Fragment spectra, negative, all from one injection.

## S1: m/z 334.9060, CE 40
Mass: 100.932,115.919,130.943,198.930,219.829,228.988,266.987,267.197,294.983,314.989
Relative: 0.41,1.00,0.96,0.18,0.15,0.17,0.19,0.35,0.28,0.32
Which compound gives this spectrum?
Likely inorganic or metal-containing ion. (p = 0.80) The spectrum may be mixed. Eluted at 445 s.

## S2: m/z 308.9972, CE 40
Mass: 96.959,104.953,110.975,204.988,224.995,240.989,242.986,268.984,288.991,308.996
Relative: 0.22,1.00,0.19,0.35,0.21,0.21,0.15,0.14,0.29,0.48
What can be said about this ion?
Tentative composition C12H3F6O3-. The spectrum may be mixed. Eluted at 445 s.

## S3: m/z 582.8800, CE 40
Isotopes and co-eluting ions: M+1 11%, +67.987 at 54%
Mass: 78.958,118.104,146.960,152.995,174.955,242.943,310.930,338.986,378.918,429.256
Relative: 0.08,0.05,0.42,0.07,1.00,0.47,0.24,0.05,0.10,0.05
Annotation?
Likely inorganic or metal-containing ion. (p = 0.80). Eluted at 443 s.

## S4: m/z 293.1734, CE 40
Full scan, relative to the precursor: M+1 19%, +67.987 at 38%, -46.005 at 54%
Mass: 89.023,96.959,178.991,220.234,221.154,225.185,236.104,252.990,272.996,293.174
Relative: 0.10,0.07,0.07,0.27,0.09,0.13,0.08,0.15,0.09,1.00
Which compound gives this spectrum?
Tentative composition C17H25O4-. This scan alone may not settle the call. Eluted at 445 s.

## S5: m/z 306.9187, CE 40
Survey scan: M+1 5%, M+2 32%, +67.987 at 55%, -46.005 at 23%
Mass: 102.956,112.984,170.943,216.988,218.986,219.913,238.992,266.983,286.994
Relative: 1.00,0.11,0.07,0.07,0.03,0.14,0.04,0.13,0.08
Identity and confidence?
Likely inorganic or metal-containing ion. (p = 0.80). Eluted at 449 s.

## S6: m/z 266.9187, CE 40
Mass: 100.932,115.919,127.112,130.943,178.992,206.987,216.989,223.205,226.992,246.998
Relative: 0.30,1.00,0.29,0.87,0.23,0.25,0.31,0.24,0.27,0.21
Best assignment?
Likely metal adduct ion. (p = 0.61) The spectrum may be mixed. Eluted at 448 s.

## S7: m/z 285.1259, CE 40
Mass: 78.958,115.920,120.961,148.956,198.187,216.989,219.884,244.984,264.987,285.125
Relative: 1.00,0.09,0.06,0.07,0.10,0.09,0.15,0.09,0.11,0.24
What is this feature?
Candidate ion formulas, none certain: C14H22O4P- 0.19. The spectrum may be mixed. Eluted at 447 s.

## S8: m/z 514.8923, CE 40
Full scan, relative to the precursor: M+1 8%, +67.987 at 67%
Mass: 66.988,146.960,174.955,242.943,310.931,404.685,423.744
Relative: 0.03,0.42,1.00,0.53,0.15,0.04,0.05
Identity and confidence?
Likely inorganic or metal-containing ion. This scan alone may not settle the call. (p = 0.78). Eluted at 448 s.

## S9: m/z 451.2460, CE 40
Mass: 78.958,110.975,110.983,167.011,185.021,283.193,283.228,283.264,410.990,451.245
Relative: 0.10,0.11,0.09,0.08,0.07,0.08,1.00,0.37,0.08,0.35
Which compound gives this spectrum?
C21H40O8P-; most likely C21H41O8P as [M-H]-. No structure assigned. The spectrum may be mixed. Eluted at 444 s.

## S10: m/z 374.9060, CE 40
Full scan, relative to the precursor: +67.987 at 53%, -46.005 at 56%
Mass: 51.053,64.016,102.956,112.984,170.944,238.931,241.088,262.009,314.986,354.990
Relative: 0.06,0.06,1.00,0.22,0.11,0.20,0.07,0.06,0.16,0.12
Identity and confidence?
Likely inorganic or metal-containing ion. This scan alone may not settle the call. (p = 0.78). Eluted at 450 s.

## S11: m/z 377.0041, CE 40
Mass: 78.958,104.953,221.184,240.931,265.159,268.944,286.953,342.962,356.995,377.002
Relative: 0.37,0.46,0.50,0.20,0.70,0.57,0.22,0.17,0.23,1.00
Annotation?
Likely inorganic or metal-containing ion. (p = 0.80) The spectrum may be mixed. Eluted at 448 s.

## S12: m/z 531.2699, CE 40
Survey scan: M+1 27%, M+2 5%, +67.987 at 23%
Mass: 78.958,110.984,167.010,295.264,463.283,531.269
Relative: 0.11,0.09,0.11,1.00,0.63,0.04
ion: O3P-,-,-,C19H35O2-,-,precursor
Identity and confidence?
Tentative composition C24H45NaO9P-. This ion alone may not settle the call. (p = 0.69). Eluted at 448 s.

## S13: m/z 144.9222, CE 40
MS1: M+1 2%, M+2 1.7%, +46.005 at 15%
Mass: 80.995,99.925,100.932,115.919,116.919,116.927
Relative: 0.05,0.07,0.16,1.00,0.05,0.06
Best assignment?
Likely inorganic or metal-containing ion. (p = 0.80). Eluted at 450 s.

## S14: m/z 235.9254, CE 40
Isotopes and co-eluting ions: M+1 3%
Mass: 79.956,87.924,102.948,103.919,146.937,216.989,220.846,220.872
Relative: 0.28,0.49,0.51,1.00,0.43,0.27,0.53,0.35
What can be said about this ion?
Likely inorganic or metal-containing ion. (p = 0.80). Eluted at 443 s.

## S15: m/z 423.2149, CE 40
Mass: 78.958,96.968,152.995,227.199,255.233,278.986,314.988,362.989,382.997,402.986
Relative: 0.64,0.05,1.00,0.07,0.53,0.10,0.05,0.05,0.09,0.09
ion: O3P-,H2O4P-,C3H6O5P-,C14H27O2-,C16H31O2-,-,-,-,-,-
What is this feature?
Tentatively the lipid PA 16:0 (C19H37O8P, [M-H]-). (p = 0.59) The spectrum may be mixed. Eluted at 445 s.

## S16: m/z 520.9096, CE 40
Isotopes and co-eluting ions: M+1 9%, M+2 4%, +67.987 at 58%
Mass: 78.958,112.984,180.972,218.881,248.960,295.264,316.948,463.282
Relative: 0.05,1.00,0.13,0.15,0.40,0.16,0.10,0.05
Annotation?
Likely inorganic or metal-containing ion. (p = 0.80). Eluted at 444 s.

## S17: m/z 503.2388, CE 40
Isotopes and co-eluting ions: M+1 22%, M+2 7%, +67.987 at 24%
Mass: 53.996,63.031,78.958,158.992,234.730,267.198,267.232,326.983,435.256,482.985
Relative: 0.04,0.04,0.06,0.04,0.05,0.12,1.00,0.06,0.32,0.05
ion: -,-,O3P-,-,-,-,C17H31O2-,-,-,-
What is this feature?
Likely the lipid LPA 18:1 (C21H41O7P, [M-H+HCOONa]-). This ion alone may not settle the call. (p = 0.82). Eluted at 449 s.

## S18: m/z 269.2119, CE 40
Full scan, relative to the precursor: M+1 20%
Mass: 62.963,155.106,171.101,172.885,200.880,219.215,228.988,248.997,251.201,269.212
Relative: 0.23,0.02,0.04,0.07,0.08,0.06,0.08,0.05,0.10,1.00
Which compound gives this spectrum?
The ion is C16H29O3-. This scan alone may not settle the call. Eluted at 444 s.

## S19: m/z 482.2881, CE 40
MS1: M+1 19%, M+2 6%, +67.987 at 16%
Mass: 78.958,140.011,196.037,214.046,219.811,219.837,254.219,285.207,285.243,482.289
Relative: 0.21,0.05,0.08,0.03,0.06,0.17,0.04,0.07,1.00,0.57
ion: O3P-,C2H7NO4P-,C5H11NO5P-,-,-,-,-,-,C17H33O3-,precursor
Identity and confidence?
Tentatively the lipid LPE 17:0;O (C22H46NO8P, [M-H]-). (p = 0.69). Eluted at 445 s.

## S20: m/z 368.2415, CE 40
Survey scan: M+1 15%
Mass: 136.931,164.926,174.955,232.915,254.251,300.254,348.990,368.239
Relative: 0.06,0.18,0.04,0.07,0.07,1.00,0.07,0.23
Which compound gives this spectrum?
Candidate ion formulas, none certain: C20H34NO5- 0.14. Eluted at 447 s.

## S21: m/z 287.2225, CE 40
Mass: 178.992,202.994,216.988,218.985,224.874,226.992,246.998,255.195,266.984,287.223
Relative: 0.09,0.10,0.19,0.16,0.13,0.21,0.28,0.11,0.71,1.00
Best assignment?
Tentative composition C16H31O4-. The spectrum may be mixed. Eluted at 447 s.

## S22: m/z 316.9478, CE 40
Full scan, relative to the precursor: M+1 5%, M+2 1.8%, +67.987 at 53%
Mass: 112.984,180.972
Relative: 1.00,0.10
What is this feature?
Probably not a sample metabolite as such: salt cluster ion, C5HO6F6Na2-. (p = 0.95). Eluted at 448 s.

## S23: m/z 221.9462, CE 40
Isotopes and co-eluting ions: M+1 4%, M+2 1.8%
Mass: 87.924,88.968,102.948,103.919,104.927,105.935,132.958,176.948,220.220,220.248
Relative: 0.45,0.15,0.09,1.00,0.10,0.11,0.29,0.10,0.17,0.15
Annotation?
Likely inorganic or metal-containing ion. (p = 0.80). Eluted at 449 s.

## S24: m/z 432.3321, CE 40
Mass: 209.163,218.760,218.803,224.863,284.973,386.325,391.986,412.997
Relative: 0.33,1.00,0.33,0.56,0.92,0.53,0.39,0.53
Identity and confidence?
Tentative composition C23H46NO6-. Some main peaks are unassigned, so the spectrum may be mixed. The spectrum may be mixed. Eluted at 443 s.

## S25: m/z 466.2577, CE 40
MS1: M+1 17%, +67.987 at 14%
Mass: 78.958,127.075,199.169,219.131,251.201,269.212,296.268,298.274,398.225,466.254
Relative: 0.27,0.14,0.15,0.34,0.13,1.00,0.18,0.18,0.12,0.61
ion: O3P-,C7H11O2-,C12H23O2-,-,C16H27O2-,C19H27N-•,-,C18H36NO2-,-,precursor
Identity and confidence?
Tentatively the lipid PE 16:0 (C21H42NO8P, [M-H]-). (p = 0.70). Eluted at 447 s.

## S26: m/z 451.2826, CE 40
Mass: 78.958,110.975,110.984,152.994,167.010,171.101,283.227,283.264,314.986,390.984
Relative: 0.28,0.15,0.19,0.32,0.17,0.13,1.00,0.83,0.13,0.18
ion: O3P-,-,CH4O4P-,C3H6O5P-,C4H8O5P-,C9H15O3-,C17H31O3-,C18H35O2-,-,-
Identity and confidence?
C22H44O7P-; most likely C22H45O7P as [M-H]-. No structure assigned. (p = 0.72) The spectrum may be mixed. Eluted at 449 s.
Chance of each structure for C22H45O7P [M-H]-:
- CCCCCCCCCCCCCCCCCC(=O)OCC(O)COP(=O)(O)OC 34%
- (2-methoxy-3-phosphonooxypropyl) octadecanoate, CCCCCCCCCCCCCCCCCC(=O)OCC(COP(=O)(O)O)OC 6%
- something else 60%

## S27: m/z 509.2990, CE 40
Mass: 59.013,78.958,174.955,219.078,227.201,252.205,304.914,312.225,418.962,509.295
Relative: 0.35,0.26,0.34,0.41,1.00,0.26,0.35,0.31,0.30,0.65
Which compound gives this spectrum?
Tentative composition C24H45O11-. This scan alone may not settle the call. Some main peaks are unassigned, so the spectrum may be mixed. The spectrum may be mixed. Eluted at 447 s.

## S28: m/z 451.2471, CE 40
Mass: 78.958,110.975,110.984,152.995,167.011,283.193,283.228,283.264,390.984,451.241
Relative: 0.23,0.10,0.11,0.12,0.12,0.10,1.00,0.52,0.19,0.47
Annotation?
C21H40O8P-; most likely C21H41O8P as [M-H]-. No structure assigned. The spectrum may be mixed. Eluted at 447 s.

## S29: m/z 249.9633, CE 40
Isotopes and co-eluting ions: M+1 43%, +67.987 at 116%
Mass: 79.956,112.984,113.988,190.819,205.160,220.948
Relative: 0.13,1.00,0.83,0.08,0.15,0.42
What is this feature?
Likely inorganic or metal-containing ion. (p = 0.80). Eluted at 448 s.

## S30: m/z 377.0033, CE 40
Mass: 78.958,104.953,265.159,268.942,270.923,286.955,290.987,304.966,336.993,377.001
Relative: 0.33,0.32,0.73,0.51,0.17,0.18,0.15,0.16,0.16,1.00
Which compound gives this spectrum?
Likely inorganic or metal-containing ion. (p = 0.80) The spectrum may be mixed. Eluted at 447 s.

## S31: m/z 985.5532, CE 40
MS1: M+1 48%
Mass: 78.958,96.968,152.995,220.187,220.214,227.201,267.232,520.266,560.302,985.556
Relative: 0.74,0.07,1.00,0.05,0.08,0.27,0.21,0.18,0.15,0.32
ion: O3P-,H2O4P-,C3H6O5P-,-,-,C14H27O2-,C17H31O2-,-,-,precursor
Annotation?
Likely the lipid PE 18:1 (C23H44NO8P, [2M-H]-). This ion alone may not settle the call. (p = 0.88). Eluted at 445 s.

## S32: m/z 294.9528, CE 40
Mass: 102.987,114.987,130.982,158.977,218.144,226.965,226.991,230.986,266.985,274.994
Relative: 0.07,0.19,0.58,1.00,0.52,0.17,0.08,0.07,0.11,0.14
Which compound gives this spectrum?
Likely inorganic or metal-containing ion. (p = 0.80) The spectrum may be mixed. Eluted at 443 s.

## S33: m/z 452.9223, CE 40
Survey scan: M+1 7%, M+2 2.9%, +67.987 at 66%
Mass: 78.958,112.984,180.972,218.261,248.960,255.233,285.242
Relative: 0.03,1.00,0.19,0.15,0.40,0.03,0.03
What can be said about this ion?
Likely inorganic or metal-containing ion. (p = 0.80). Eluted at 449 s.

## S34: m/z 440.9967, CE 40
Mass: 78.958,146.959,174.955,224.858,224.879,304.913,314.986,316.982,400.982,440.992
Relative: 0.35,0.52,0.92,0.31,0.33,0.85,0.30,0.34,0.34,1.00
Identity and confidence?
Likely inorganic or metal-containing ion. This scan alone may not settle the call. (p = 0.78) The spectrum may be mixed. Eluted at 446 s.

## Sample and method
Organism or sample type: Edwardsiella tarda
Acquired on: Agilent 6470A
Medium: M9 minimal medium
Strain: ATCC 15947
Time: 5 h
Treatment: control (no arginine)
Material: Bacterial cells
Sample: chromatography: Normal phase; Agilent ZORBAX Eclipse Plus C18 (100 x 2.1 mm, 3.5 µm)
Project: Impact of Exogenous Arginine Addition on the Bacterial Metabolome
